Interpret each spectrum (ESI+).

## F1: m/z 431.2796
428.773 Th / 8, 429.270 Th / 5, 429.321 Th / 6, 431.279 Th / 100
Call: Composition C26H39O5+; not identified further. This scan alone may not settle the call. Retention 529 s.

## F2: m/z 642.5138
97.098 Th / 8, 111.118 Th / 5 (C8H15+), 117.091 Th / 7 (C6H13O2+), 131.071 Th / 5 (C6H11O3+)
133.086 Th / 100 (C6H13O3+), 134.089 Th / 7, 141.163 Th / 5 (C10H21+), 155.177 Th / 8
175.096 Th / 7 (C8H15O4+), 177.112 Th / 56, 211.241 Th / 18 (C15H31+), 219.118 Th / 5 (C17H15+)
221.137 Th / 19 (C10H21O5+), 255.268 Th / 7 (C17H35O+), 265.164 Th / 8 (C12H25O6+), 283.174 Th / 7 (C12H27O7+)
299.294 Th / 13 (C19H39O2+), 300.298 Th / 5, 343.318 Th / 9 (C21H43O3+), 344.318 Th / 6 (C20H42NO3+)
371.226 Th / 5 (C16H35O9+), 415.250 Th / 22 (C18H39O10+), 416.256 Th / 6, 625.486 Th / 27 (C33H69O10+ (NH3 lost))
626.491 Th / 13, 642.513 Th / 30 (C33H72NO10+ precursor)
Call: Likely formula C33H68O10 ([M+NH4]+, ion C33H72NO10+). Likely class: Organooxygen compounds. This scan alone may not settle the call. Retention 593 s.
Ranked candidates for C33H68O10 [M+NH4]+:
CCCCCCCCCCCCCCCOCCOCCOCCOCCOCCOCCOCCOCCOCCO, p=0.30
not listed, p=0.70

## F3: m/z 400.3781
311.294 Th / 100 (C20H39O2+ (C4H11NO lost)), 312.298 Th / 26, 400.377 Th / 11 (C24H50NO3+ precursor)
Call: [M]+ of C24H50NO3; a weak lead is 2-hydroxyethyl-dimethyl-(2-octadecanoyloxyethyl)azanium, CCCCCCCCCCCCCCCCCC(=O)OCC[N+](C)(C)CCO or something close to it. Retention 516 s.
Ranked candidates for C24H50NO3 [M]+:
2-hydroxyethyl-dimethyl-(2-octadecanoyloxyethyl)azanium, CCCCCCCCCCCCCCCCCC(=O)OCC[N+](C)(C)CCO, p=0.59
not listed, p=0.41

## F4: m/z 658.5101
89.060 Th / 6 (C4H9O2+), 113.129 Th / 6, 127.147 Th / 7 (C9H19+), 131.070 Th / 5 (C6H11O3+)
133.085 Th / 100 (C6H13O3+), 134.088 Th / 8, 175.096 Th / 6 (C8H15O4+), 177.112 Th / 56
183.210 Th / 35 (C13H27+), 184.216 Th / 6, 221.138 Th / 22 (C10H21O5+), 227.235 Th / 10 (C15H31O+)
265.163 Th / 7 (C12H25O6+), 271.262 Th / 9 (C17H35O2+), 309.193 Th / 8 (C14H29O7+), 315.291 Th / 13
336.205 Th / 8 (C15H30NO7+), 371.228 Th / 6 (C16H35O9+), 415.256 Th / 5 (C18H39O10+), 459.280 Th / 25 (C20H43O11+)
641.482 Th / 30 (C33H69O11+ (NH3 lost)), 642.492 Th / 11, 658.511 Th / 22 (C33H72NO11+ precursor)
Call: [M+NH4]+ of C33H68O11; a weak lead is C13-Alcohol-10-ethoxylate, CCCCCCCCCCCCCOCCOCCOCCOCCOCCOCCOCCOCCOCCOCCO or something close to it. Likely class: Organooxygen compounds. Retention 537 s.
Ranked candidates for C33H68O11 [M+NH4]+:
C13-Alcohol-10-ethoxylate, CCCCCCCCCCCCCOCCOCCOCCOCCOCCOCCOCCOCCOCCOCCO, p=0.40
CC(C)CCCCCCCCCCOCCOCCOCCOCCOCCOCCOCCOCCOCCOCCO, p=0.07
not listed, p=0.53

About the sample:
Source given for the study: Homo sapiens
MS platform: maXis
Health: no asthma
Material: child mattress dust
Project: Mattress Dust
